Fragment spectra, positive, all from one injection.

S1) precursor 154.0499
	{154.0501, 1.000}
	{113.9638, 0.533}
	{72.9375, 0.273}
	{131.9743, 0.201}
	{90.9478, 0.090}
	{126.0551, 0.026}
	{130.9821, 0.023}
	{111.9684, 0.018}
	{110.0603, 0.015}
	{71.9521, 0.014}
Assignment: Reads as inorganic or metal-containing ion. Confidence 0.80. Elutes at 0.5 min.

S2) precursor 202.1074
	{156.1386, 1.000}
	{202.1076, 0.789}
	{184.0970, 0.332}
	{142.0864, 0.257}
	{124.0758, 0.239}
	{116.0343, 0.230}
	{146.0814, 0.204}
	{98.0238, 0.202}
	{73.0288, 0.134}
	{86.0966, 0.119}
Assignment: Ion formula C9H16NO4+; adduct and structure open. Class: Organooxygen compounds. Confidence 1.00. Elutes at 0.5 min.
Assigned peaks: m/z 73.0288 C3H5O2+ | m/z 86.0966 C5H12N+ | m/z 98.0238 C4H4NO2+ | m/z 116.0343 C4H6NO3+ (C5H10O lost) | m/z 124.0758 C7H10NO+ (C2H6O3 lost) | m/z 142.0864 C7H12NO2+ (C2H4O2 lost) | m/z 146.0814 C6H12NO3+ (C3H4O lost) | m/z 184.0970 C9H14NO3+ (H2O lost) | m/z 202.1076 precursor

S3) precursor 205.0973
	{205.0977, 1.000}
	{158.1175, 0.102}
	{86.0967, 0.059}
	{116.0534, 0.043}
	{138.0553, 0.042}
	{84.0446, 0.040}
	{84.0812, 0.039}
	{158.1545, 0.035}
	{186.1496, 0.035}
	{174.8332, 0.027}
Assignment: Ion formula C11H13N2O2+; adduct and structure open. This scan alone may not settle the call. Elutes at 0.5 min.

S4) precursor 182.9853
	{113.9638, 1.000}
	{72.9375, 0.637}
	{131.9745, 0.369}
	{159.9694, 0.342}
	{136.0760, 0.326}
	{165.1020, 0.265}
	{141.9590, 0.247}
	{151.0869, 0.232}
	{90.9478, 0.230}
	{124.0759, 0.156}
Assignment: Likely iron adduct ion: FeC5H7N2O2+. Confidence 0.94. Elutes at 0.6 min.

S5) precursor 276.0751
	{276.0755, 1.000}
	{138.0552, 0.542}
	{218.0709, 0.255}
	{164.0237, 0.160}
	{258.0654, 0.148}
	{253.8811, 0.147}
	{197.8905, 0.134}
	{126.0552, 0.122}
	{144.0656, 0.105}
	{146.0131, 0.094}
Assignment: Neutral losses: H2O to 258.0654. Fragments with one fitting formula: 144.0656 C6H10NO3+, 138.0552 C7H8NO2+, 126.0552 C6H8NO2+. Formula candidates: C7H20NO6P2+, score 0.19. Elutes at 0.6 min.

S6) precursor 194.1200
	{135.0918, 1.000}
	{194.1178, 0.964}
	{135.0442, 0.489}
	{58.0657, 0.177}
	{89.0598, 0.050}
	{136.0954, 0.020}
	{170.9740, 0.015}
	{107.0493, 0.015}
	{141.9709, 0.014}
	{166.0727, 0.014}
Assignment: Ion C11H16NO2+, likely [M+H]+ of C11H15NO2; structure open. Elutes at 0.6 min.

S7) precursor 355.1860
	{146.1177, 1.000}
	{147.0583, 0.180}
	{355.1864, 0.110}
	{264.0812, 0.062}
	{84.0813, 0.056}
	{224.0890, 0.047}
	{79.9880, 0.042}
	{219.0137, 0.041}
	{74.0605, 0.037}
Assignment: Ion C17H27N2O6+, likely [M+H]+ of C17H26N2O6; structure open. This scan alone may not settle the call. Confidence 0.72. Elutes at 0.6 min.
Assigned peaks: m/z 84.0813 C5H10N+ | m/z 146.1177 C7H16NO2+ | m/z 355.1864 precursor

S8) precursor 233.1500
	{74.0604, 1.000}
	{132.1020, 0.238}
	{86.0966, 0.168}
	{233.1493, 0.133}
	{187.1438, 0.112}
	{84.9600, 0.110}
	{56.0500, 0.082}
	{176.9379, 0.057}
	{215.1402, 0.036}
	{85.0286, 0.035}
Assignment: Ion C10H21N2O4+, likely [M+H]+ of C10H20N2O4; structure open. Confidence 0.97. Elutes at 0.6 min.
Assigned peaks: m/z 56.0500 C3H6N+ | m/z 74.0604 C3H8NO+ | m/z 86.0966 C5H12N+ | m/z 132.1020 C6H14NO2+ | m/z 187.1438 C9H19N2O2+ (CH2O2 lost) | m/z 233.1493 precursor
Ranked candidates for C10H20N2O4 [M+H]+: 30% Threonylleucine, CC(C)CC(NC(=O)C(N)C(C)O)C(=O)O | 10% Thr-Ile, CCC(C)C(NC(=O)C(N)C(C)O)C(=O)O | 60% other

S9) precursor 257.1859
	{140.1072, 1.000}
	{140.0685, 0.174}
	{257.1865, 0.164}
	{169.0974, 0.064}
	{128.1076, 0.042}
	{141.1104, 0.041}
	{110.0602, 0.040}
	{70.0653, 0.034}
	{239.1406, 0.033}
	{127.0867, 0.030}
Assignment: Best ion formula, uncertain: C13H25N2O3+. Another ion of the same compound would help confirm this. Confidence 0.77. Elutes at 0.6 min.
Assigned peaks: m/z 128.1076 C7H14NO+ | m/z 140.1072 C8H14NO+ | m/z 169.0974 C8H13N2O2+ (C5H12O lost) | m/z 257.1865 precursor

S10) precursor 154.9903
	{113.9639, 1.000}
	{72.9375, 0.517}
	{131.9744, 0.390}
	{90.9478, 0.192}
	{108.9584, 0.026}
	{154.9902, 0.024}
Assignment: Reads as inorganic or metal-containing ion. Confidence 0.80. Elutes at 0.6 min.

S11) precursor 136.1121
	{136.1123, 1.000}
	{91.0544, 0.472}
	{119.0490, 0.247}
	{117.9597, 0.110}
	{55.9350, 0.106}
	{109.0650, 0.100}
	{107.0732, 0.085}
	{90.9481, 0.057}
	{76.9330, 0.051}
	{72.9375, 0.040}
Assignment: Ion formula C9H14N+; adduct and structure open. Elutes at 0.6 min.

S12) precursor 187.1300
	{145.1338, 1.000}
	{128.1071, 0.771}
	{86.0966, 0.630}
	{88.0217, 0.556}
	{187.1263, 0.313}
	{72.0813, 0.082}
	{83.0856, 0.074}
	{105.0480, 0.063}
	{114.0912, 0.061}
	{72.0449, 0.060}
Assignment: Fragments with one fitting formula: 145.1338 C7H17N2O+, 128.1071 C7H14NO+. Elutes at 0.6 min.

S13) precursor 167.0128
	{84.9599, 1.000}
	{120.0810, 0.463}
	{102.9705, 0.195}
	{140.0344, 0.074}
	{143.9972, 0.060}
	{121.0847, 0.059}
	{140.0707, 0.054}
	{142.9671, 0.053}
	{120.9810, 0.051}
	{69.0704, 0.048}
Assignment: Likely calcium adduct ion: CaC5H7N2O2+. Confidence 0.86. Elutes at 0.7 min.

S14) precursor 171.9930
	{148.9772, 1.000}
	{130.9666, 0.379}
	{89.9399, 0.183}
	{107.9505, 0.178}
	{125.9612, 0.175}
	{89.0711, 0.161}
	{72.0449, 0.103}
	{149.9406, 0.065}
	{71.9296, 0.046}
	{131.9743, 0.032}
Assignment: Reads as inorganic or metal-containing ion. Confidence 0.80. Elutes at 0.7 min.

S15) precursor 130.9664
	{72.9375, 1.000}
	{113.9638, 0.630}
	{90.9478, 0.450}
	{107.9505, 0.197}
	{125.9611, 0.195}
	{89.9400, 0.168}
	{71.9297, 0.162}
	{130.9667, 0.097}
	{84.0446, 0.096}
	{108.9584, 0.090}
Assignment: Reads as inorganic or metal-containing ion. Confidence 0.80. Elutes at 0.7 min.

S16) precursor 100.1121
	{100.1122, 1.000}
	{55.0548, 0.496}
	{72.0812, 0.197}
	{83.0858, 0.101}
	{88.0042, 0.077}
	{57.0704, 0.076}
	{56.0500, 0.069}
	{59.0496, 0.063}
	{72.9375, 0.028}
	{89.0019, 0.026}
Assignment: [M+H]+ of C6H13N; best candidate, uncertain: Cyclohexylamine, NC1CCCCC1. Confidence 0.53. Elutes at 0.7 min.
Assigned peaks: m/z 55.0548 C4H7+ (C2H7N lost) | m/z 56.0500 C3H6N+ (C3H8 lost) | m/z 57.0704 C4H9+ (C2H5N lost) | m/z 72.0812 C4H10N+ (C2H4 lost) | m/z 83.0858 C6H11+ (NH3 lost) | m/z 100.1122 precursor
Ranked candidates for C6H13N [M+H]+: 53% Cyclohexylamine, NC1CCCCC1 | 47% other

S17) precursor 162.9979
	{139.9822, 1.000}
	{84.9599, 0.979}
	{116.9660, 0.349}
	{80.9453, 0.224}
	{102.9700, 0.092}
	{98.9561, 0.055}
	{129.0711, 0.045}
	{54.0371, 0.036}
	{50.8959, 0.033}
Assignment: Reads as inorganic or metal-containing ion. Confidence 0.80. Elutes at 0.7 min.

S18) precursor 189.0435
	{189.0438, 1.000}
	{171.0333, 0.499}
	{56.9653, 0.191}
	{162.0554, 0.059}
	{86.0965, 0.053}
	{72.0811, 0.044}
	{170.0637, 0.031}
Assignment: Neutral losses: H2O to 171.0333. Fragments with one fitting formula: 72.0811 C4H10N+. Elutes at 0.7 min.

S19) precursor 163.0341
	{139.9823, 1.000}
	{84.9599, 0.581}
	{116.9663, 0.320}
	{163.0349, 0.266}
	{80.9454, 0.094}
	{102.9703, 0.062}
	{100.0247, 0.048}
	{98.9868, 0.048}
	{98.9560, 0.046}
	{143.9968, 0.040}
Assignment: Reads as inorganic or metal-containing ion. Confidence 0.80. Elutes at 0.7 min.

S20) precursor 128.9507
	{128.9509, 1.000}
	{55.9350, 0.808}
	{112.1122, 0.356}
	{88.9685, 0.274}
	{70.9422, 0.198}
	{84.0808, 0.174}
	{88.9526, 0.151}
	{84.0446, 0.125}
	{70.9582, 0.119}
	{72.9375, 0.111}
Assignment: Reads as inorganic or metal-containing ion. Confidence 0.80. Elutes at 0.7 min.

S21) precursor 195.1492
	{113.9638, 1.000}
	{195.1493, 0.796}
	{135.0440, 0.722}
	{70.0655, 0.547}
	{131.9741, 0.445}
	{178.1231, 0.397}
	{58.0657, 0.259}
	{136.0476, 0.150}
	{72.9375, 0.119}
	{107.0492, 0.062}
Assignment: Ion C11H19N2O+, likely [M+NH4]+ of C11H15NO; structure open. Elutes at 0.8 min.

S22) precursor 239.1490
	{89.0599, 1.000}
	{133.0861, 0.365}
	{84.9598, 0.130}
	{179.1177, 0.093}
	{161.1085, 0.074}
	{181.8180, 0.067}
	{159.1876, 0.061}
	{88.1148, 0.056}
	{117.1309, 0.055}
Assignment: [M+H]+ of C10H22O6; best candidate, uncertain: pentaethylene glycol, OCCOCCOCCOCCOCCO. Confidence 0.66. Elutes at 0.8 min.
Assigned peaks: m/z 89.0599 C4H9O2+ | m/z 133.0861 C6H13O3+
Ranked candidates for C10H22O6 [M+H]+: 66% pentaethylene glycol, OCCOCCOCCOCCOCCO | 34% other

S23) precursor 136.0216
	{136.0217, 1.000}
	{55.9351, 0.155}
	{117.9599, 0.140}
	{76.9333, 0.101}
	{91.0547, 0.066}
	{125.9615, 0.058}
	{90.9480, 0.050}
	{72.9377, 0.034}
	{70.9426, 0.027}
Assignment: Reads as inorganic or metal-containing ion. Confidence 0.80. Elutes at 0.8 min.

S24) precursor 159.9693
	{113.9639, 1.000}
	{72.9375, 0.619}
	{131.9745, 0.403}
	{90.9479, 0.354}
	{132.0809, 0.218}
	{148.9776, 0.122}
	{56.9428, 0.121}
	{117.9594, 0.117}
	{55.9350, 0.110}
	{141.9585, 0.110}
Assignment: Reads as inorganic or metal-containing ion. Confidence 0.80. Elutes at 0.9 min.

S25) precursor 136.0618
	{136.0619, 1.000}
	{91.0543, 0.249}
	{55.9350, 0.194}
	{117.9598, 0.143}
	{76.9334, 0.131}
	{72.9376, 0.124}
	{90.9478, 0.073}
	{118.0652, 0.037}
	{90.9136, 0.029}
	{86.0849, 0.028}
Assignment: Reads as inorganic or metal-containing ion. This scan alone may not settle the call. Confidence 0.78. Elutes at 0.9 min.

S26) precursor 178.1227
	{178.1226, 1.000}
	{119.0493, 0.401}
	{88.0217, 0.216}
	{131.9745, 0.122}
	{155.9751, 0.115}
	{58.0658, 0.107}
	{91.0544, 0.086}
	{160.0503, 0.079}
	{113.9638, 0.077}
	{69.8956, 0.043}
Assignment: Ion formula C11H16NO+; adduct and structure open. Elutes at 0.9 min.

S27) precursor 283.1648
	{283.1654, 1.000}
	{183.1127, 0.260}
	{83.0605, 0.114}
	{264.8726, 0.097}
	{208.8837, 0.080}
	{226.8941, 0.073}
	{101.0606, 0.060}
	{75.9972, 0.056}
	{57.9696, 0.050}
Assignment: Best ion formula, uncertain: C14H23N2O4+. Another ion of the same compound would help confirm this. Confidence 0.76. Elutes at 1.0 min.
Assigned peaks: m/z 83.0605 C4H7N2+ | m/z 101.0606 C5H9O2+ | m/z 183.1127 C9H15N2O2+ | m/z 283.1654 precursor

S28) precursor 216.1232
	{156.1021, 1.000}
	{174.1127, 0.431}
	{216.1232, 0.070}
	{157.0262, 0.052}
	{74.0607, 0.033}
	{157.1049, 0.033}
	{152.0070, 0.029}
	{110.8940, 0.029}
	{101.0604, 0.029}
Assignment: Ion C10H18NO4+, likely [M+H]+ of C10H17NO4; structure open. Confidence 0.85. Elutes at 1.0 min.
Assigned peaks: m/z 156.1021 C8H14NO2+ (C2H4O2 lost) | m/z 174.1127 C8H16NO3+ (C2H2O lost) | m/z 216.1232 precursor

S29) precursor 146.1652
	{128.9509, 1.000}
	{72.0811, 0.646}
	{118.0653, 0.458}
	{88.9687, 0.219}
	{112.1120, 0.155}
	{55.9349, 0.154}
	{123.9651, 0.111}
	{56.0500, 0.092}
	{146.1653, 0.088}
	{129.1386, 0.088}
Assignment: Ion formula C7H20N3+; adduct and structure open. Some main peaks are unassigned, so the spectrum may be mixed. Elutes at 1.0 min.

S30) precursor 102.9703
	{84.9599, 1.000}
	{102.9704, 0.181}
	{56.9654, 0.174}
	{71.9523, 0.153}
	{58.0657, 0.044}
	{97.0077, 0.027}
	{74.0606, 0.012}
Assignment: Reads as inorganic or metal-containing ion. Confidence 0.80. Elutes at 1.0 min.

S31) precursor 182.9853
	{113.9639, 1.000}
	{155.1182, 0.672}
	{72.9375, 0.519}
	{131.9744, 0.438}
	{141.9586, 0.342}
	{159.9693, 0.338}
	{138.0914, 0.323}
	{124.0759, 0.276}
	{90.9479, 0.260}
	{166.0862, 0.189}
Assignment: Reads as inorganic or metal-containing ion. Confidence 0.80. Elutes at 1.1 min.

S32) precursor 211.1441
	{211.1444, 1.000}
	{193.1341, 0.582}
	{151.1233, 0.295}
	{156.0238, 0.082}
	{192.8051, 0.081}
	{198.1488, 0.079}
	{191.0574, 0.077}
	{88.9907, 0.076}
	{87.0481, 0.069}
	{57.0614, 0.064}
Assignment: Ion C11H19N2O2+, likely [M+H]+ of C11H18N2O2; structure open. Confidence 0.89. Elutes at 1.1 min.
Assigned peaks: m/z 151.1233 C9H15N2+ (C2H4O2 lost) | m/z 193.1341 C11H17N2O+ (H2O lost) | m/z 211.1444 precursor

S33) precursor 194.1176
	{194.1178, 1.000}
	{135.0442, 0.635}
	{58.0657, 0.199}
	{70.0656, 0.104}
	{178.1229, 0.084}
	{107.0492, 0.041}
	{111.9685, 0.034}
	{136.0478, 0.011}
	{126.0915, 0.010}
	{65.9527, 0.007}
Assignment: Tentatively (4-carboxyphenyl)methyl-trimethylazanium, C[N+](C)(C)Cc1ccc(C(=O)O)cc1 or a related isomer (C11H16NO2, [M]+). Confidence 0.52. Elutes at 1.1 min.
Assigned peaks: m/z 58.0657 C3H8N+ | m/z 70.0656 C4H8N+ | m/z 107.0492 C7H7O+ (C4H9NO lost) | m/z 135.0442 C8H7O2+ (C3H9N lost) | m/z 194.1178 precursor
Ranked candidates for C11H16NO2 [M]+: 48% (4-carboxyphenyl)methyl-trimethylazanium, C[N+](C)(C)Cc1ccc(C(=O)O)cc1 | 6% (3-carboxyphenyl)methyl-trimethylazanium, C[N+](C)(C)Cc1cccc(C(=O)O)c1 | 46% other

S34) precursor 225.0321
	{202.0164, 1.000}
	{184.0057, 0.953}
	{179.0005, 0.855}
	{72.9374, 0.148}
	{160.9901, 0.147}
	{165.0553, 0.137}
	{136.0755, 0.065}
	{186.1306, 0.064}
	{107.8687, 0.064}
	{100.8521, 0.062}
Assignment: Likely iron adduct ion: FeC8H13N2O2+. Confidence 0.86. Elutes at 1.1 min.

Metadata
Species: Rattus norvegicus
Mass spectrometer: Q Exactive
Preparation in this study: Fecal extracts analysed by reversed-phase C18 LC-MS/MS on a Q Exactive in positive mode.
Setting: normal light-dark cycle
Treatment: control diet
Material: feces
Dataset: ONR Primary - Rat - fecal
Accession: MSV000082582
